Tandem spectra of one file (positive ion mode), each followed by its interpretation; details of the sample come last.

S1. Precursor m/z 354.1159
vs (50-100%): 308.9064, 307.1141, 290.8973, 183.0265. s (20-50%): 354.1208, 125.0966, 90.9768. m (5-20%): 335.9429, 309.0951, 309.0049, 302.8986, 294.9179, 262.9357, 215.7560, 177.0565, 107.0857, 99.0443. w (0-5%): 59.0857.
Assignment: Low-mass fragments fit 125.0966 C8H13O+, 107.0857 C8H11+, 99.0443 C5H7O2+. RT 225 s.

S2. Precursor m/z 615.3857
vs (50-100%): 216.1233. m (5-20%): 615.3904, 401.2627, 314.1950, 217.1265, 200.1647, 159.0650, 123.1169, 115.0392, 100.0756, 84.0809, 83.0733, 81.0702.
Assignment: Low-mass fragments fit 123.1169 C9H15+, 115.0392 C5H7O3+, 84.0809 C5H10N+, 81.0702 C6H9+. Formula candidates: C31H55N2O10+ 0.16. RT 225 s.

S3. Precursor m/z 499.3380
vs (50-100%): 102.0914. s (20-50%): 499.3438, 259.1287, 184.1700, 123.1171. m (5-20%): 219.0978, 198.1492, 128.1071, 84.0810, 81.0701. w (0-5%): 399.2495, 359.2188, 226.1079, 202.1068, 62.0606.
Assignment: Low-mass fragments fit 128.1071 C7H14NO+, 123.1171 C9H15+, 102.0914 C5H12NO+, 84.0810 C5H10N+, 81.0701 C6H9+. Formula candidates: C26H47N2O7+ 0.29. RT 228 s.

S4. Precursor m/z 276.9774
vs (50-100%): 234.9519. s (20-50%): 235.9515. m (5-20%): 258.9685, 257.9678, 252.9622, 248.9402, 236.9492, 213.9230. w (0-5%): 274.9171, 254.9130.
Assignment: Likely inorganic or metal-containing ion. RT 228 s.

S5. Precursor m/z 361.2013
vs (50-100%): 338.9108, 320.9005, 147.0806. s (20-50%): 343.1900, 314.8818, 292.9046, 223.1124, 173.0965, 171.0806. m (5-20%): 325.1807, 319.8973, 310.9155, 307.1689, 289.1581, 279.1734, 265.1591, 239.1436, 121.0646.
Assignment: C21H29O5+; most likely C21H28O5 as [M+H]+. No structure assigned. Some main peaks are unassigned, so the spectrum may be mixed. RT 230 s.

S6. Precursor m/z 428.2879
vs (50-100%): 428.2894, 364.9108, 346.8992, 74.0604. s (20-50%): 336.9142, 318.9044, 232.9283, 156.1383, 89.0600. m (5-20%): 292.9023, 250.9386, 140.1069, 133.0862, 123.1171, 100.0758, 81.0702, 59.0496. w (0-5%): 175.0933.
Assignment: Low-mass fragments fit 156.1383 C9H18NO+, 133.0862 C6H13O3+, 123.1171 C9H15+, 100.0758 C5H10NO+, 89.0600 C4H9O2+, 81.0702 C6H9+, 74.0604 C3H8NO+, 59.0496 C3H7O+. RT 237 s.

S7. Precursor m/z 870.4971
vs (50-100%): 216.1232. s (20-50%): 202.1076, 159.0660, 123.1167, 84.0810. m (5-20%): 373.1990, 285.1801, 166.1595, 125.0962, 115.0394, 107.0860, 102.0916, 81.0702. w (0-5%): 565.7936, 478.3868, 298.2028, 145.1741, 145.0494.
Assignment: Low-mass fragments fit 166.1595 C11H20N+, 125.0962 C8H13O+, 123.1167 C9H15+, 115.0394 C5H7O3+, 107.0860 C8H11+, 102.0916 C5H12NO+, 84.0810 C5H10N+, 81.0702 C6H9+. RT 238 s.

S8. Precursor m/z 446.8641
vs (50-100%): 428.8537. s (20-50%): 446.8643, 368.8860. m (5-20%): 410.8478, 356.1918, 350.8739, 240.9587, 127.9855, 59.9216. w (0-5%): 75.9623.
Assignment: Likely inorganic or metal-containing ion. RT 239 s.

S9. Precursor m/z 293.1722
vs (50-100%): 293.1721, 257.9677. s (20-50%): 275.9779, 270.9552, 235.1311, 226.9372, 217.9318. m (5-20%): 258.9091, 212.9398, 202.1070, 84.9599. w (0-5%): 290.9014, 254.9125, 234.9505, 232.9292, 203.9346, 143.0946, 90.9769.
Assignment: Ion formula probably C15H26NaO4+. This scan alone may not settle the call. Some main peaks are unassigned, so the spectrum may be mixed. RT 240 s.

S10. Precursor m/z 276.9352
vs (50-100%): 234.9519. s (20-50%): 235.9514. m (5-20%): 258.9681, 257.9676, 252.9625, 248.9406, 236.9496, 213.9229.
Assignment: Likely inorganic or metal-containing ion. RT 242 s.

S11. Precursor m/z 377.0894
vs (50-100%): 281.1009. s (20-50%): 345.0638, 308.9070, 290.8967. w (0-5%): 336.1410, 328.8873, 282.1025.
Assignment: C14H18N4NaO5S+; most likely C14H18N4O5S as [M+Na]+. No structure assigned. This ion alone may not settle the call. RT 245 s.
Peaks:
- 345.0638 C13H14N4NaO4S+ (loss of CH4O)
- 281.1009 C13H14N4NaO2+ (loss of CH4O3S)

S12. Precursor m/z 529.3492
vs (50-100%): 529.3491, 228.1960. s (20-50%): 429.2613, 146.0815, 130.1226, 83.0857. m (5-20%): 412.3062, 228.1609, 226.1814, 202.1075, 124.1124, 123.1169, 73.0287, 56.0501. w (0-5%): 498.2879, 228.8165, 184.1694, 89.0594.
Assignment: Low-mass fragments fit 146.0815 C6H12NO3+, 124.1124 C8H14N+, 123.1169 C9H15+, 83.0857 C6H11+, 73.0287 C3H5O2+, 56.0501 C3H6N+. Formula candidates: C27H49N2O8+ 0.09. RT 246 s.

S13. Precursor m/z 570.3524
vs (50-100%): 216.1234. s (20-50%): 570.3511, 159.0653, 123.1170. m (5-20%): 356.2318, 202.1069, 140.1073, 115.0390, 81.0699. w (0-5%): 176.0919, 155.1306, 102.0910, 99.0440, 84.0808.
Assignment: Low-mass fragments fit 140.1073 C8H14NO+, 123.1170 C9H15+, 115.0390 C5H7O3+, 81.0699 C6H9+. Formula candidates: C28H54NNaO7P+ 0.18; C30H53NO7P+ 0.09. RT 247 s.

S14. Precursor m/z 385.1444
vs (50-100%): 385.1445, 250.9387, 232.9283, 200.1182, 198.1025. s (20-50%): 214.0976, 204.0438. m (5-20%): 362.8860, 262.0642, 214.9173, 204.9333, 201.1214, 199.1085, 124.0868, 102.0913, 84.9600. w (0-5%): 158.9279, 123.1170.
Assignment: C18H21N6O2S+; most likely C18H20N6O2S as [M+H]+. No structure assigned. RT 250 s.
Candidates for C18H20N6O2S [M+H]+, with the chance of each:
- Cc1cc(C)nc(Nc2ccc(S(=O)(=O)Nc3nc(C)cc(C)n3)cc2)n1 (in silico) (23%)
- none of these (77%)
Peaks:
- 385.1445 precursor
- 262.0642 C12H12N3O2S+ (loss of C6H9N3)
- 214.0976 C12H12N3O+ (loss of C6H9N3OS)
- 200.1182 C12H14N3+ (loss of C6H7N3O2S)
- 124.0868 C6H10N3+
- 123.1170 C9H15+
- 102.0913 C5H12NO+

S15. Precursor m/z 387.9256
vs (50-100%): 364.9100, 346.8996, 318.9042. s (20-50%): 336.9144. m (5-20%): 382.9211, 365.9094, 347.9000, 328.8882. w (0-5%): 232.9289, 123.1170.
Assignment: Likely inorganic or metal-containing ion. RT 252 s.

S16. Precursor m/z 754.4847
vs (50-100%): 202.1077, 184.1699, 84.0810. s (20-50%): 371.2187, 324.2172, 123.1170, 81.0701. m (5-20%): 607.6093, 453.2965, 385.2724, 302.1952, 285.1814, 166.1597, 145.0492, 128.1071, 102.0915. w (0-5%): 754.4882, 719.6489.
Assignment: Low-mass fragments fit 166.1597 C11H20N+, 128.1071 C7H14NO+, 123.1170 C9H15+, 102.0915 C5H12NO+, 84.0810 C5H10N+, 81.0701 C6H9+. Formula candidates: C37H73NO12P+ 0.25. RT 253 s.

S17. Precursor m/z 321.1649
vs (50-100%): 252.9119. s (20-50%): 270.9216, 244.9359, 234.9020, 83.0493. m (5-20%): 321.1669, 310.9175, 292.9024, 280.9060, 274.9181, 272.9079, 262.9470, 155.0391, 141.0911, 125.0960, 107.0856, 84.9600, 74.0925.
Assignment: Ion formula probably C13H25N2O7+. This ion alone may not settle the call. Some main peaks are unassigned, so the spectrum may be mixed. RT 254 s.

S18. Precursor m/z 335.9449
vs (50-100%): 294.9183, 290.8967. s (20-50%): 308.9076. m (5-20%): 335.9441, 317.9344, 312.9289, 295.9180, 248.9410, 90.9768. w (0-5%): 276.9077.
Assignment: Likely inorganic or metal-containing ion. RT 254 s.

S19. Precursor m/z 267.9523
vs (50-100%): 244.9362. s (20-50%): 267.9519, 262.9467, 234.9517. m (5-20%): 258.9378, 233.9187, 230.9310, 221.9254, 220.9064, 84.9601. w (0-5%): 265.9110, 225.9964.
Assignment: Likely inorganic or metal-containing ion. RT 255 s.

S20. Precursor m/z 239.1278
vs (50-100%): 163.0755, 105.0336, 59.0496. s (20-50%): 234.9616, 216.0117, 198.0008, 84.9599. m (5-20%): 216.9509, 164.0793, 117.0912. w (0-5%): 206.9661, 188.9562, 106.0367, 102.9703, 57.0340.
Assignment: C13H19O4+; most likely C13H18O4 as [M+H]+. No structure assigned. Likely class: Benzene and substituted derivatives. RT 260 s.
Candidates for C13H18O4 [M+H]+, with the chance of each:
- 1-(2-hydroxypropoxy)propan-2-yl benzoate, CC(O)COCC(C)OC(=O)c1ccccc1 (4%)
- 2-(2-hydroxypropoxy)propyl benzoate, CC(O)COC(C)COC(=O)c1ccccc1 (4%)
- 3-(3-hydroxypropoxy)propyl benzoate, O=C(OCCCOCCCO)c1ccccc1 (3%)
- none of these (89%)
Peaks:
- 163.0755 C10H11O2+ (loss of C3H8O2)
- 117.0912 C6H13O2+ (loss of C7H6O2)
- 105.0336 C7H5O+ (loss of C6H14O3)
- 59.0496 C3H7O+ (loss of C10H12O3)
- 57.0340 C3H5O+ (loss of C10H14O3)

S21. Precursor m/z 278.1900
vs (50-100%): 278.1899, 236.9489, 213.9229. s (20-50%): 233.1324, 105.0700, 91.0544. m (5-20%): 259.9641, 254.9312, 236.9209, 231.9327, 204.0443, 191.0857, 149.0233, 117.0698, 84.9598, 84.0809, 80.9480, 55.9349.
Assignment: Ion formula probably C20H24N+. Some main peaks are unassigned, so the spectrum may be mixed. RT 261 s.

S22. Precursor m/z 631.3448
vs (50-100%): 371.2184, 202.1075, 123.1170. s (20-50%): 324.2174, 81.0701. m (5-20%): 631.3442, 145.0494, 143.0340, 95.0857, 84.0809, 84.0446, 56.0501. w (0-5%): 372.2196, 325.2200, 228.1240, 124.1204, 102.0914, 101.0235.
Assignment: Low-mass fragments fit 123.1170 C9H15+, 95.0857 C7H11+, 84.0809 C5H10N+, 84.0446 C4H6NO+, 81.0701 C6H9+, 56.0501 C3H6N+. Formula candidates: C30H51N2O12+ 0.10. RT 264 s.

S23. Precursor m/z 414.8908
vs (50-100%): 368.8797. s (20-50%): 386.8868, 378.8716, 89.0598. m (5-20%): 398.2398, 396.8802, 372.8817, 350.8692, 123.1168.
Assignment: Likely inorganic or metal-containing ion. RT 266 s.

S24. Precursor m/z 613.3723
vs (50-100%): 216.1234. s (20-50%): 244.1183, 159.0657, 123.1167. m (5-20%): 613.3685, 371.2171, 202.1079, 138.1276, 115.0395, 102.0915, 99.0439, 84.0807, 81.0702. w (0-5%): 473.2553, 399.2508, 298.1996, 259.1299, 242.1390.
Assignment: Low-mass fragments fit 138.1276 C9H16N+, 123.1167 C9H15+, 115.0395 C5H7O3+, 102.0915 C5H12NO+, 84.0807 C5H10N+, 81.0702 C6H9+. RT 268 s.

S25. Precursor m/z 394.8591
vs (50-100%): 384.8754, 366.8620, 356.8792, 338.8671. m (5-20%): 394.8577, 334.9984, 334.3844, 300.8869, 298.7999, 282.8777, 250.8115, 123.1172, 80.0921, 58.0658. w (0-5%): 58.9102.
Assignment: Likely inorganic or metal-containing ion. RT 268 s.

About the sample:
Instrument: Q Exactive
Study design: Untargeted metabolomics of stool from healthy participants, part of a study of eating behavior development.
Sample: method: C18 RP-UHPLC, Q Exactive, positive mode; run type: blank
Data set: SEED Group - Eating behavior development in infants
